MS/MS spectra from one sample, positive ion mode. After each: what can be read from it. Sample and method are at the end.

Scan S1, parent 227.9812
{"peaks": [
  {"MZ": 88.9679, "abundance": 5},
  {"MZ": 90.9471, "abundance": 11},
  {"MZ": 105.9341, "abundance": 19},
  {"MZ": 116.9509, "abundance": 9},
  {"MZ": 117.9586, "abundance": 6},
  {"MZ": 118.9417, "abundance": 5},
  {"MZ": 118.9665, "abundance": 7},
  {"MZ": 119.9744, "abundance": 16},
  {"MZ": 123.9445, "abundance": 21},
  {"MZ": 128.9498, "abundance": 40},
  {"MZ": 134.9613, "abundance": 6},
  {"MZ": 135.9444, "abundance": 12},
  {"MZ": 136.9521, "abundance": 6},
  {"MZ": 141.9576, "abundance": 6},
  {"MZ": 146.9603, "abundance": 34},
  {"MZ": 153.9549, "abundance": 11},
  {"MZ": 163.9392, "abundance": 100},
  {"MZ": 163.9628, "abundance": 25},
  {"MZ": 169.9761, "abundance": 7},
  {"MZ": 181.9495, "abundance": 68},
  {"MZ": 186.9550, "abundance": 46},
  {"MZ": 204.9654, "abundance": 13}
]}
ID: Reads as inorganic or metal-containing ion. Retention 13.2 min.

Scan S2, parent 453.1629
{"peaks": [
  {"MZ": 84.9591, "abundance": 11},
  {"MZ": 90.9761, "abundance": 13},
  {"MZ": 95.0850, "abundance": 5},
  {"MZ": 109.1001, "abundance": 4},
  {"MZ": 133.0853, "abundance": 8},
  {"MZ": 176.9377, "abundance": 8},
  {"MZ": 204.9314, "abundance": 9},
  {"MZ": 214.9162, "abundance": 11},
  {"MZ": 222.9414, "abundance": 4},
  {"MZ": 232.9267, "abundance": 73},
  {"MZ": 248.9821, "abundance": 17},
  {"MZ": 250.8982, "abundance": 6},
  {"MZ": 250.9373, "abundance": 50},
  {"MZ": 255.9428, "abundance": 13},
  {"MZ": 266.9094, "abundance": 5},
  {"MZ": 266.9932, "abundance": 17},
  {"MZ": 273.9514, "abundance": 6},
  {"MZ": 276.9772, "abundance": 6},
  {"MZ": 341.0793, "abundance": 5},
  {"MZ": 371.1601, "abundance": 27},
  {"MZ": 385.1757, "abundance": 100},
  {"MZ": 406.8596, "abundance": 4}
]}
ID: Fragments with one fitting formula: 133.0853 C6H13O3+, 95.0850 C7H11+. Retention 13.1 min.

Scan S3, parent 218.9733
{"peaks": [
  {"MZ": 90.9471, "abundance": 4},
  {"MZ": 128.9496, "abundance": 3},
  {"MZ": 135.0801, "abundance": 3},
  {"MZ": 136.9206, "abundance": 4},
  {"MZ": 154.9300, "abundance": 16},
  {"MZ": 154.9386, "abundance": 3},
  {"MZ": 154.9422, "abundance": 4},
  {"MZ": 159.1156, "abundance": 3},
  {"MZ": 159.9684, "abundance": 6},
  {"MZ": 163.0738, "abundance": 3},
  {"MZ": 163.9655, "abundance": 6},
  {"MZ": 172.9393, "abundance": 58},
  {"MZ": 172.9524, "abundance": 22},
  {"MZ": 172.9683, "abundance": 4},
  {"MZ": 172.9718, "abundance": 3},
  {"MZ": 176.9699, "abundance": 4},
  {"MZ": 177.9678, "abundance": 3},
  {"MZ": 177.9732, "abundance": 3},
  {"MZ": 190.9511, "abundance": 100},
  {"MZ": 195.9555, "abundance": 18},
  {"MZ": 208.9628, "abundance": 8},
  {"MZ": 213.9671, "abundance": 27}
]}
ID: Reads as inorganic or metal-containing ion. Retention 14.8 min.

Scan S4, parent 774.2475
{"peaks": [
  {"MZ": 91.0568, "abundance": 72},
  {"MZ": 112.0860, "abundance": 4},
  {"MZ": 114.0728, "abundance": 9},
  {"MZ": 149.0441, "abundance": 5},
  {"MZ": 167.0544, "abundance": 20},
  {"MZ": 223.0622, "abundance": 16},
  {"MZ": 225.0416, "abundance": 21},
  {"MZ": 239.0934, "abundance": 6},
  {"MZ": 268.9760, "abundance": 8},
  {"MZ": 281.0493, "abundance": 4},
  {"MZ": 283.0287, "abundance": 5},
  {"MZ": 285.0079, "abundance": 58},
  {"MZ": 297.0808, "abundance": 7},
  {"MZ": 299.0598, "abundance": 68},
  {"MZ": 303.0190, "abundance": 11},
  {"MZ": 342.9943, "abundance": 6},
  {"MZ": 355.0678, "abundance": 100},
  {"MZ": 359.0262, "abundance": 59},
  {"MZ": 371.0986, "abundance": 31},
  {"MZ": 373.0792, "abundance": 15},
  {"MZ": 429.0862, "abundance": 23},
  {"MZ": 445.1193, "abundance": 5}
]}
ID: Reads as siloxane background ion. Retention 12.8 min.

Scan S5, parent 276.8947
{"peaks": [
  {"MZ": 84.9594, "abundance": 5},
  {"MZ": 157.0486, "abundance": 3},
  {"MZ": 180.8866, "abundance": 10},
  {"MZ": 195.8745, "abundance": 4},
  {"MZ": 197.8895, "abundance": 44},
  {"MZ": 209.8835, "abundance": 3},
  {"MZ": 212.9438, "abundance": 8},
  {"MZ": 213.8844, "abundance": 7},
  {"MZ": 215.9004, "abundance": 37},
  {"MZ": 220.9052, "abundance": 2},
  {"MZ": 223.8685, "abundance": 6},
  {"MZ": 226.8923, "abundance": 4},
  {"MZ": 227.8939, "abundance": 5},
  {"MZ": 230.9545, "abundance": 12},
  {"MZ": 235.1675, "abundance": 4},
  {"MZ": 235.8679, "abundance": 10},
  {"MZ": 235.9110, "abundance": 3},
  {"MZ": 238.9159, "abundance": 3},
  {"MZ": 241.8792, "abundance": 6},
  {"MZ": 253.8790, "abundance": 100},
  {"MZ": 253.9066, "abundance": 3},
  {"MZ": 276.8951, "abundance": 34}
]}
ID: Reads as inorganic or metal-containing ion. Retention 13.7 min.

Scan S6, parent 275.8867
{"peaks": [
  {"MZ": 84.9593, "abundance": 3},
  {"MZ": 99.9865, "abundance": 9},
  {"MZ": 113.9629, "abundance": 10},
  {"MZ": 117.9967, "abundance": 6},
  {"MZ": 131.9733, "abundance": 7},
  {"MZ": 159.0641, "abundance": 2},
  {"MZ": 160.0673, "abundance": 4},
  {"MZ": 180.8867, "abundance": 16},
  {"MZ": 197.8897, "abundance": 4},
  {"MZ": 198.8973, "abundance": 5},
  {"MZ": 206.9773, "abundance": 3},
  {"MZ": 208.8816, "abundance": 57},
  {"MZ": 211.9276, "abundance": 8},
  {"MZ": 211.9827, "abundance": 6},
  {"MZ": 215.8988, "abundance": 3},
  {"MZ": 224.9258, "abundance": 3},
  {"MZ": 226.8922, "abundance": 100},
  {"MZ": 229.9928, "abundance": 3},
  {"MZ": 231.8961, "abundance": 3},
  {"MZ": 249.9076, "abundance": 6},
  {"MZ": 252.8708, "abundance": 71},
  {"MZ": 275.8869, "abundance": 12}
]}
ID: Reads as inorganic or metal-containing ion. Retention 13.5 min.

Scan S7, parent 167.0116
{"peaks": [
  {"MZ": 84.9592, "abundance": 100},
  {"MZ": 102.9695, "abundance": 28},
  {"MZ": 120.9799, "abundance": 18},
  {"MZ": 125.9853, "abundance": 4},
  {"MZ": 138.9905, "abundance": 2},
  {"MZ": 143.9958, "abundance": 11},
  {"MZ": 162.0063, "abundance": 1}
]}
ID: Reads as inorganic or metal-containing ion. Retention 14.5 min.

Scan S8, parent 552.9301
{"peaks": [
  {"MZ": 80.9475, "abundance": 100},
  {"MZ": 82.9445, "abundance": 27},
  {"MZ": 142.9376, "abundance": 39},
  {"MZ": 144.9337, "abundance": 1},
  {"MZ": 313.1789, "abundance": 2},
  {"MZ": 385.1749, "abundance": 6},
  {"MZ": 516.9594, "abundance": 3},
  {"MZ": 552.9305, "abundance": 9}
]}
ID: Reads as inorganic or metal-containing ion. Retention 13.0 min.

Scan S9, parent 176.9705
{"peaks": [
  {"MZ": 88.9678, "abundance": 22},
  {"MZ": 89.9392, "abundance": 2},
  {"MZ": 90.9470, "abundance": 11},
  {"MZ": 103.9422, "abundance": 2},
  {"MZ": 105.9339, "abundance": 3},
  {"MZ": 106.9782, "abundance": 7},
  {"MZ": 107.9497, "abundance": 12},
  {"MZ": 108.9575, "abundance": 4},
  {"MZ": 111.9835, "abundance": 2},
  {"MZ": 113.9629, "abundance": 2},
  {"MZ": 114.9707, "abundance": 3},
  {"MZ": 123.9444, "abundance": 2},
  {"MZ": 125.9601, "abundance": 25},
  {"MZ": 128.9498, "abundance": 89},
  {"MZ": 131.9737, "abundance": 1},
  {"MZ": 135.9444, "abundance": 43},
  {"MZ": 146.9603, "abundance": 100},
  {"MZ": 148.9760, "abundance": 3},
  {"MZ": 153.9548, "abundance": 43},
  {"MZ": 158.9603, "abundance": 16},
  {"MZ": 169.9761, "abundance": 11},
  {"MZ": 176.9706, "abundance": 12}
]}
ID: Reads as inorganic or metal-containing ion. Retention 13.7 min.

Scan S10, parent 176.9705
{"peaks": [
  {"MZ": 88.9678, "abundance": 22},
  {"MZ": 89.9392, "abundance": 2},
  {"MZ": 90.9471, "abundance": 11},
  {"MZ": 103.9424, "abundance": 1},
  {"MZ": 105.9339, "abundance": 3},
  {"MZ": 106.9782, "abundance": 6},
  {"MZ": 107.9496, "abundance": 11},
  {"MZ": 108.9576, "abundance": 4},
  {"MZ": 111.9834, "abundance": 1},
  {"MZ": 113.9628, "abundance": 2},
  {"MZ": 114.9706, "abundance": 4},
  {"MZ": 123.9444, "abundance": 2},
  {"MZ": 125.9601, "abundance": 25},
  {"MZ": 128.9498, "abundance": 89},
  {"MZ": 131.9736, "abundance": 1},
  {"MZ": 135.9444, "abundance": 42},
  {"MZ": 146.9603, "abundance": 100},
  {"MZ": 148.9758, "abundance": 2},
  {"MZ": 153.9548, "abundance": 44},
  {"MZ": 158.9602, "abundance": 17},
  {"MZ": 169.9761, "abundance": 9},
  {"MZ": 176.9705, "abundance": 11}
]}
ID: Reads as inorganic or metal-containing ion. Retention 14.4 min.

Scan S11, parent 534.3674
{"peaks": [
  {"MZ": 85.1008, "abundance": 10, "ion": "C6H13+"},
  {"MZ": 265.0609, "abundance": 73, "ion": "C13H14O4P+"},
  {"MZ": 391.2009, "abundance": 50, "ion": "C22H32O4P+"},
  {"MZ": 517.3409, "abundance": 100, "ion": "C31H50O4P+ (NH3 lost)"}
]}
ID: Best ion formula, uncertain: C31H53NO4P+. Likely class: Organic phosphoric acids and derivatives. Retention 12.5 min.

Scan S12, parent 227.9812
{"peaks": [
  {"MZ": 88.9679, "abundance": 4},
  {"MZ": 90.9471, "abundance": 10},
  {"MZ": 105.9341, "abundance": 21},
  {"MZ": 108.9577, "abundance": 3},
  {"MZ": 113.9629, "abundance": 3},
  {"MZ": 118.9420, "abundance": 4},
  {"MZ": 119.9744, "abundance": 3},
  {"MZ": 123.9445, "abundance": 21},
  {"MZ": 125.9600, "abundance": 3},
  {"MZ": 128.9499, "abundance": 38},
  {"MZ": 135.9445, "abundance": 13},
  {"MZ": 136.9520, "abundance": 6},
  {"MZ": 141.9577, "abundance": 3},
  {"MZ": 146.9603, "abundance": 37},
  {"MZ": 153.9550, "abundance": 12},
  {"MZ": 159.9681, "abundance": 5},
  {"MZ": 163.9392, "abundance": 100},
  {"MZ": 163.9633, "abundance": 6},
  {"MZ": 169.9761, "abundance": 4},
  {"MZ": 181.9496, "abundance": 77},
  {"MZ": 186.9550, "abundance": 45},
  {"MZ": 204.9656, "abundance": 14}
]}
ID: Reads as inorganic or metal-containing ion. Retention 14.6 min.

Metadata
Source given for the study: environmental samples
Acquired on: Q Exactive
Run details: setting: BEAST 2018 mesocosm experiment; bloom: 3; material: sea spray aerosol
Project: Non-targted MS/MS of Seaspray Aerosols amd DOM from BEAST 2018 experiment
Tags: DOM, Seaspray, Aerosol
